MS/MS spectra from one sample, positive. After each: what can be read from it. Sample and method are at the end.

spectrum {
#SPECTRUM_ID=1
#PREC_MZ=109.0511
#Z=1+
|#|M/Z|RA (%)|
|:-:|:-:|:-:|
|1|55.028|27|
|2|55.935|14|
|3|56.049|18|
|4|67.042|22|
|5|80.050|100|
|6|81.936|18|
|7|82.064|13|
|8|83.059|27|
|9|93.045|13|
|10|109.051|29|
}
Small ions: 80.050 C5H6N+, 56.049 C3H6N+, 55.028 C2H3N2+. Elutes at 0.5 min.

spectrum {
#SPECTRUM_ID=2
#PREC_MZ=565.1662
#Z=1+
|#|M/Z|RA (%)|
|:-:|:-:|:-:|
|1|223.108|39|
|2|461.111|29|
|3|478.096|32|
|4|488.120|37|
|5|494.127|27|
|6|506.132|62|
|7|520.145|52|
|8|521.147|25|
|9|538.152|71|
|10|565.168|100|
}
Mass differences fit HCN to 538.152, CH3NO to 520.145. Elutes at 0.6 min.

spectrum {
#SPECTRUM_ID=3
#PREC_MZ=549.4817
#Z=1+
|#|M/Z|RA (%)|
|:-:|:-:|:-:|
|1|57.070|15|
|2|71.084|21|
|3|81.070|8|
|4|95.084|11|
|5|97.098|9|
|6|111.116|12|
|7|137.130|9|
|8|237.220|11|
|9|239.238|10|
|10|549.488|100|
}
Small ions: 111.116 C8H15+, 81.070 C6H9+, 71.084 C5H11+, 57.070 C4H9+. Elutes at 2.8 min.

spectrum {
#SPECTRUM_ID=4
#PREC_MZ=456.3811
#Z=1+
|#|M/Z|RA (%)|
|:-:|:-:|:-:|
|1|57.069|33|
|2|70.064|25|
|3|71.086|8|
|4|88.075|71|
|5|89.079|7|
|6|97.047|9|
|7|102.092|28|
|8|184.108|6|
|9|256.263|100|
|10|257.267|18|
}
Small ions: 88.075 C4H10NO+, 71.086 C5H11+, 70.064 C4H8N+, 57.069 C4H9+. Possible markers: 70.064 (proline immonium). Elutes at 3.1 min.

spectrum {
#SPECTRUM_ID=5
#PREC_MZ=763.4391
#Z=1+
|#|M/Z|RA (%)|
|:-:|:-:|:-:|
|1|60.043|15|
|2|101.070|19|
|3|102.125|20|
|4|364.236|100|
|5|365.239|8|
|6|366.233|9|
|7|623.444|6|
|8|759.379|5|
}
Small ions: 101.070 C4H9N2O+, 60.043 C2H6NO+. Elutes at 4.0 min.

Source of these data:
Source: Antarctic bacteria
Instrument: Agilent QTOF
Preparation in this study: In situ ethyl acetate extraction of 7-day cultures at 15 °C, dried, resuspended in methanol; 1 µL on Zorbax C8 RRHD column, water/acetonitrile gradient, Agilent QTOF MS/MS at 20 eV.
This injection: medium: R2YE; treatment: untreated control
Project: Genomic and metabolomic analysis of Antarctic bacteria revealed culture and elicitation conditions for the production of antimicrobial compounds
